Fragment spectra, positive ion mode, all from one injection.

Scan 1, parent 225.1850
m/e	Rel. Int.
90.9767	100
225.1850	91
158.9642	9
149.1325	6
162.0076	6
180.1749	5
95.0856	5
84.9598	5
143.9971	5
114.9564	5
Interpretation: Tentative composition C14H25O2+. A better scan would help confirm this. Much of the strong signal is not assigned to this ion. Eluted at 4.7 min.

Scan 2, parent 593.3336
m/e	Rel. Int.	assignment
180.1022	100	C10H14NO2+
303.1704	50	C17H23N2O3+
181.1057	10
304.1740	10
124.0759	10	C7H10NO+
188.0710	4	C11H10NO2+
344.1730	2
Interpretation: Tentatively Urobilinogen, CCC1=C(C)C(Cc2[nH]c(Cc3[nH]c(CC4NC(=O)C(C)=C4CC)c(C)c3CCC(=O)O)c(CCC(=O)O)c2C)NC1=O (C33H44N4O6, [M+H]+). Eluted at 4.5 min.
Ranked candidates for C33H44N4O6 [M+H]+: Urobilinogen, CCC1=C(C)C(Cc2[nH]c(Cc3[nH]c(CC4NC(=O)C(C)=C4CC)c(C)c3CCC(=O)O)c(CCC(=O)O)c2C)NC1=O: 64%; CCC1=C(C)C(Cc2[nH]c(Cc3[nH]c(CC4NC(=O)C(CC)=C4C)c(C)c3CCC(=O)O)c(CCC(=O)O)c2C)NC1=O: 6%; something else: 30%

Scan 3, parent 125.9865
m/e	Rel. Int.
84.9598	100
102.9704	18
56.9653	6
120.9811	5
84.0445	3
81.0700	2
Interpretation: Likely calcium adduct ion: CaC3H4NO2+. Eluted at 4.1 min.

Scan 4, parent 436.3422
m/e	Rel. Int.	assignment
85.0285	100	C4H5O2+
207.0919	94
377.2296	92
107.0856	79	C8H11+
81.0701	69	C6H9+
235.0982	67
95.0856	65	C7H11+
60.0812	61	C3H10N+
119.0858	55	C9H11+
67.0546	55	C5H7+
Interpretation: A weak lead: CAR 19:3, C26H45NO4, [M+H]+. Eluted at 4.7 min.

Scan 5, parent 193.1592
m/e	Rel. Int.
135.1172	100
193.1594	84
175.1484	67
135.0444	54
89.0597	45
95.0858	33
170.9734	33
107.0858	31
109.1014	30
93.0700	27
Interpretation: Mass differences fit H2O to 175.1484. Fragments with one fitting formula: 135.1172 C10H15+, 109.1014 C8H13+, 107.0858 C8H11+, 95.0858 C7H11+, 93.0700 C7H9+. No formula scored well. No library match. Eluted at 4.2 min.

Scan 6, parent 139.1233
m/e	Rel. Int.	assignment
139.1234	100	C8H15N2+ (precursor)
74.0967	30	C4H12N+ (loss of C4H3N)
98.0965	12	C6H12N+ (loss of C2H3N)
116.9721	8
56.9653	8
113.9638	7
111.0918	5	C6H11N2+ (loss of C2H4)
70.0654	5	C4H8N+ (loss of C4H7N)
121.0398	4
111.9686	4
Interpretation: Tentative composition C8H15N2+. A better scan would help confirm this. Eluted at 4.7 min.

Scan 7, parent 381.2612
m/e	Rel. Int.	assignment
381.2613	100	C20H38NaO5+ (precursor)
85.0285	28	C4H5O2+
95.0854	8	C7H11+
323.2219	6
155.0704	6	C8H11O3+
81.0700	5	C6H9+
59.0496	5	C3H7O+
109.1014	4	C8H13+
60.0812	4
69.0702	4	C5H9+
Interpretation: Tentative composition C20H38NaO5+. This ion alone may not settle the call. Eluted at 4.7 min.

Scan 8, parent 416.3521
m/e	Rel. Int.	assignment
416.3524	100	C27H46NO2+ (precursor)
230.1211	10
161.1326	9	C12H17+
398.3415	8	C27H44NO+ (loss of H2O)
95.0856	7	C7H11+
273.2216	7	C19H29O+
255.2108	7	C19H27+
216.1057	5
147.1172	4	C11H15+
126.1280	4	C8H16N+
Interpretation: Tentatively Tomatidine, CC1CCC2(NC1)OC1CC3C4CCC5CC(O)CCC5(C)C4CCC3(C)C1C2C (C27H45NO2, [M+H]+). Likely class: Steroids and steroid derivatives. Eluted at 4.0 min.
Ranked candidates for C27H45NO2 [M+H]+: Tomatidine, CC1CCC2(NC1)OC1CC3C4CCC5CC(O)CCC5(C)C4CCC3(C)C1C2C: 65%; CC1=C(CCC(C)CN)OC2CC3C4CCC5CC(O)CCC5(C)C4CCC3(C)C12: 4%; COC1CCC2C(CCC3C2CCC2(C)C3CC3OC4(CCC(C)CN4)C(C)C32)C1: 3%; something else: 28%

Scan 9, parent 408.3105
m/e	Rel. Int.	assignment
355.2634	100	C24H35O2+ (loss of 2 H2O + NH3)
356.2667	28
373.2739	24	C24H37O3+ (loss of H2O + NH3)
245.1537	9
337.2527	9	C24H33O+ (loss of H9NO3)
159.1169	8	C12H15+
213.1642	8	C16H21+
319.2422	7	C24H31+ (loss of H11NO4)
199.1487	6	C15H19+
145.1015	6	C11H13+
Interpretation: Tentatively 7alpha-hydroxy-3-oxo-5beta-cholan-24-oate, CC(CCC(=O)O)C1CCC2C3C(O)CC4CC(=O)CCC4(C)C3CCC12C or a related isomer (C24H38O4, [M+NH4]+). Likely class: Steroids and steroid derivatives. Eluted at 4.3 min.
Ranked candidates for C24H38O4 [M+NH4]+: Apocholic acid, CC(CCC(=O)O)C1CCC2=C3CCC4CC(O)CCC4(C)C3CC(O)C21C: 30%; 7alpha-hydroxy-3-oxo-5beta-cholan-24-oate, CC(CCC(=O)O)C1CCC2C3C(O)CC4CC(=O)CCC4(C)C3CCC12C: 12%; something else: 58%

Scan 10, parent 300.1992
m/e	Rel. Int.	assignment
112.0759	100	C6H10NO+
255.0684	98
215.0706	88
163.1482	73	C12H19+
169.0650	58
69.0702	43	C5H9+
283.0635	43
93.0700	42	C7H9+
86.0966	35	C5H12N+
283.1732	35	C16H27O2S+ (loss of NH3)
Interpretation: Composition C16H30NO2S+; not identified further. A better scan would help confirm this. Eluted at 4.1 min.

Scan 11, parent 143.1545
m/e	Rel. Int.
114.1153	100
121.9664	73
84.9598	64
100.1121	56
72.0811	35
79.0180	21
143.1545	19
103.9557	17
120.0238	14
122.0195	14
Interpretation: C8H19N2+; most likely C8H18N2 as [M+H]+. No structure assigned. Much of the strong signal is not assigned to this ion. Eluted at 4.5 min.

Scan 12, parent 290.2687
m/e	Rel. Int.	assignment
290.2690	100	C16H36NO3+ (precursor)
242.2480	30	C15H32NO+ (loss of CH4O2)
166.0866	15
122.0815	13	C4H12NO3+
74.0603	6	C3H8NO+
243.2513	6
88.0758	5	C4H10NO+
56.0499	5	C3H6N+
118.0864	5	C5H12NO2+
57.0704	4	C4H9+
Interpretation: C16H36NO3+; most likely C16H35NO3 as [M+H]+. No structure assigned. Likely class: Organonitrogen compounds. Eluted at 4.3 min.
Ranked candidates for C16H35NO3 [M+H]+: N,N-bis(2-hydroxyethyl)dodecan-1-amine oxide, CCCCCCCCCCCC[N+]([O-])(CCO)CCO: 49%; something else: 51%

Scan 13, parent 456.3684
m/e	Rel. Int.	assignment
385.3102	100	C26H41O2+ (loss of H9NO3)
129.0912	48	C7H13O2+
386.3136	33
403.3207	25	C26H43O3+ (loss of 2 H2O + NH3)
253.1951	24
95.0855	23	C7H11+
145.1015	21	C11H13+
367.2997	21	C26H39O+ (loss of H11NO4)
159.1169	21	C12H15+
349.2890	19
Interpretation: Tentatively CC(O)C(O)CCC(C)C1CCC2C3C(O)CC4CC(O)CCC4(C)C3CC(O)C12C or a related isomer (C26H46O5, [M+NH4]+). Likely class: Steroids and steroid derivatives. Eluted at 4.1 min.
Ranked candidates for C26H46O5 [M+NH4]+: CC(O)C(O)CCC(C)C1CCC2C3C(O)CC4CC(O)CCC4(C)C3CC(O)C12C: 22%; CC(CCC(O)CCO)C1CCC2C3C(O)CC4CC(O)CCC4(C)C3CC(O)C12C: 13%; something else: 65%

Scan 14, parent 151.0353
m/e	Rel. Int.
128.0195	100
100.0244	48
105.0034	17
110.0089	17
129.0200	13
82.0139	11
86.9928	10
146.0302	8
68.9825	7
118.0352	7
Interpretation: Likely magnesium adduct ion: MgC5H7N2O2+. Eluted at 4.1 min.

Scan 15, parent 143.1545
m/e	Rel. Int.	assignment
114.1154	100
84.9598	67
121.9664	56
100.1121	54	C6H14N+ (loss of C2H5N)
72.0811	30	C4H10N+ (loss of C4H9N)
120.0238	23
143.1546	20	C8H19N2+ (precursor)
79.0181	18
103.9557	13
122.0195	13
Interpretation: C8H19N2+; most likely C8H18N2 as [M+H]+. No structure assigned. Eluted at 4.1 min.

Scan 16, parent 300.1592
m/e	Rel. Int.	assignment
215.0706	100	C13H11O3+ (loss of C5H11N)
112.0758	92	C6H10NO+
169.0649	66	C12H9O+
300.1593	42	C18H22NO3+ (precursor)
86.0965	33	C5H12N+
197.0602	25	C13H9O2+
69.0702	24	C5H9+
187.0758	23	C12H11O2+
141.0702	19	C11H9+
84.0809	14	C5H10N+
Interpretation: Tentatively O=C(C=CC=CC=Cc1ccc(O)c(O)c1)N1CCCCC1 (C18H21NO3, [M+H]+). Eluted at 4.0 min.
Ranked candidates for C18H21NO3 [M+H]+: O=C(C=CC=CC=Cc1ccc(O)c(O)c1)N1CCCCC1: 56%; something else: 44%

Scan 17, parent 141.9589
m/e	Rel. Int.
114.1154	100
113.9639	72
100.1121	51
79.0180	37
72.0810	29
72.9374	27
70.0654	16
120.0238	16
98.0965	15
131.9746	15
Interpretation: Likely iron adduct ion: FeC3H4NO2+. A better scan would help confirm this. Eluted at 4.7 min.

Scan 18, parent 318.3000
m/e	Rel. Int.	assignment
318.3004	100	C18H40NO3+ (precursor)
256.2638	48	C16H34NO+ (loss of C2H6O2)
88.0758	10	C4H10NO+
277.1413	7
97.0649	6	C6H9O+
257.2671	6
72.0810	5	C4H10N+
69.0702	5	C5H9+
70.0654	4	C4H8N+
81.0701	4	C6H9+
Interpretation: Tentative composition C18H40NO3+. Eluted at 4.2 min.

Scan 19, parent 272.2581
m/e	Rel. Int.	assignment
254.2479	100	C16H32NO+ (loss of H2O)
254.2118	34
95.0855	30	C7H11+
255.2512	22
81.0701	22	C6H9+
109.1013	22	C8H13+
272.2584	20	C16H34NO2+ (precursor)
69.0701	18	C5H9+
224.2376	17	C15H30N+ (loss of CH4O2)
201.0553	16
Interpretation: C16H34NO2+; most likely C16H33NO2 as [M+H]+. No structure assigned. Eluted at 4.4 min.

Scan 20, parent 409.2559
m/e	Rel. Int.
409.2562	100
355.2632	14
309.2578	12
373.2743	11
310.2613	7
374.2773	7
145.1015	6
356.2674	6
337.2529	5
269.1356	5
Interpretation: Fragments with one fitting formula: 145.1015 C11H13+. No formula scored well. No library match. Eluted at 4.6 min.

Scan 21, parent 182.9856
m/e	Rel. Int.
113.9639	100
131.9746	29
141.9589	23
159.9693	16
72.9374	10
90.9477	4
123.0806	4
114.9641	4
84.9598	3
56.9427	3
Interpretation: Likely inorganic or metal-containing ion. Eluted at 4.5 min.

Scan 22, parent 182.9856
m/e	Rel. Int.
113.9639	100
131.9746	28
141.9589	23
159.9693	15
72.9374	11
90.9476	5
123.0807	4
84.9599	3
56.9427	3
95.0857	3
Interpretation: Likely inorganic or metal-containing ion. Eluted at 4.1 min.

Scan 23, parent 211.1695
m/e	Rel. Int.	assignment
95.0856	100	C7H11+
109.1014	59	C8H13+
175.1484	53	C13H19+ (loss of 2 H2O)
83.0857	49	C6H11+
81.0701	47	C6H9+
67.0546	42	C5H7+
119.0858	37
69.0702	36	C5H9+
55.0547	31	C4H7+
133.1015	29	C10H13+ (loss of C3H10O2)
Interpretation: Probably FA 13:1;O, C13H24O3, as [M+H-H2O]+. Eluted at 4.2 min.

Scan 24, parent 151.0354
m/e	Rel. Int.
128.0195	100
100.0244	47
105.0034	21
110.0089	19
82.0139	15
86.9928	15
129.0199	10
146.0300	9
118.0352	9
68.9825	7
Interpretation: Likely magnesium adduct ion: MgC5H7N2O2+. Eluted at 4.5 min.

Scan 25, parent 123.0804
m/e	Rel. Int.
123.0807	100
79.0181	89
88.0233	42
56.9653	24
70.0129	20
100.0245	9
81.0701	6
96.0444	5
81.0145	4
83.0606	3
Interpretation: C8H11O+; most likely C8H10O as [M+H]+. No structure assigned. Eluted at 4.0 min.

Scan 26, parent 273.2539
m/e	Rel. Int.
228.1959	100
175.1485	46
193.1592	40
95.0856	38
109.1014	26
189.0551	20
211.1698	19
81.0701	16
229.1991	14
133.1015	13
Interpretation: Mass differences fit C2H7N to 228.1959. Fragments with one fitting formula: 109.1014 C8H13+, 95.0856 C7H11+, 81.0701 C6H9+. Tentative formulas, best first: C15H33N2O2+, score 0.16. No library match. Eluted at 4.1 min.

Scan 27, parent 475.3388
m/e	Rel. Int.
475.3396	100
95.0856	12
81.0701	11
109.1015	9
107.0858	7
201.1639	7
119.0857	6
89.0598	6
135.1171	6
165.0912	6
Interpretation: Fragments with one fitting formula: 135.1171 C10H15+, 119.0857 C9H11+, 109.1015 C8H13+, 107.0858 C8H11+, 95.0856 C7H11+, 89.0598 C4H9O2+, 81.0701 C6H9+. Tentative formulas, best first: C24H47N2O7+, score 0.12. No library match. Eluted at 4.4 min.

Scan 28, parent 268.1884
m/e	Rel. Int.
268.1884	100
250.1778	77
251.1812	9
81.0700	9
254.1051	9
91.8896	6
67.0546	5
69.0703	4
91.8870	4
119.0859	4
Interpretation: Mass differences fit H2O to 250.1778. Fragments with one fitting formula: 69.0703 C5H9+, 67.0546 C5H7+. Tentative formulas, best first: C13H27NNaO3+, score 0.20. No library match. Eluted at 4.1 min.

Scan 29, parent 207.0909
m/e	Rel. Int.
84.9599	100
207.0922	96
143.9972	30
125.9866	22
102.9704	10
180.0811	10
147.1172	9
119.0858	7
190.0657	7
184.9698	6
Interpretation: Tentative composition C14H11N2+. Possibly formed in the source. Much of the strong signal is not assigned to this ion. Eluted at 4.0 min.

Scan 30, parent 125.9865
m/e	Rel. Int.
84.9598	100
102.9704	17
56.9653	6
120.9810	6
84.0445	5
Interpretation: Likely calcium adduct ion: CaC3H4NO2+. Eluted at 4.5 min.

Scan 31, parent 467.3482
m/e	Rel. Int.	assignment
414.3004	100	C26H40NO3+ (loss of 2 H2O + NH3)
415.3038	34
76.0395	29	C2H6NO2+
339.2684	23	C24H35O+
158.0813	20	C7H12NO3+
201.1643	17	C15H21+
432.3111	16	C26H42NO4+ (loss of H2O + NH3)
321.2578	16	C24H33+
215.1796	10	C16H23+
175.1485	10	C13H19+
Interpretation: Likely Glycoursodeoxycholic acid, CC(CCC(=O)NCC(=O)O)C1CCC2C3C(O)CC4CC(O)CCC4(C)C3CCC12C or a close isomer (C26H43NO5, [M+NH4]+). Eluted at 4.4 min.

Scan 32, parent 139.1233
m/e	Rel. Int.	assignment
139.1234	100	C8H15N2+ (precursor)
74.0967	18	C4H12N+ (loss of C4H3N)
98.0966	8	C6H12N+ (loss of C2H3N)
56.9653	8
113.9640	6
116.9718	5
70.0654	5	C4H8N+ (loss of C4H7N)
111.0919	5	C6H11N2+ (loss of C2H4)
111.9685	3
97.0761	3	C5H9N2+ (loss of C3H6)
Interpretation: Tentative composition C8H15N2+. The call may need more than this one scan. Eluted at 4.2 min.

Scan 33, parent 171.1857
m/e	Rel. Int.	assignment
142.1468	100
100.1121	98	C6H14N+ (loss of C4H9N)
113.1075	28	C6H13N2+ (loss of C4H10)
89.0710	23
171.1857	20	C10H23N2+ (precursor)
88.9527	17
72.0447	16
150.0145	16
72.0811	14	C4H10N+ (loss of C6H13N)
67.0546	11	C5H7+
Interpretation: C10H23N2+; most likely C10H22N2 as [M+H]+. No structure assigned. Eluted at 4.1 min.

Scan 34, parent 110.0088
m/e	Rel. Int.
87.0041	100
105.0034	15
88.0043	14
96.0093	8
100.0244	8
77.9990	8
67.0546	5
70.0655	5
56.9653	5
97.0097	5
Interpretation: Likely magnesium adduct ion: MgC3H4NO2+. Eluted at 4.1 min.
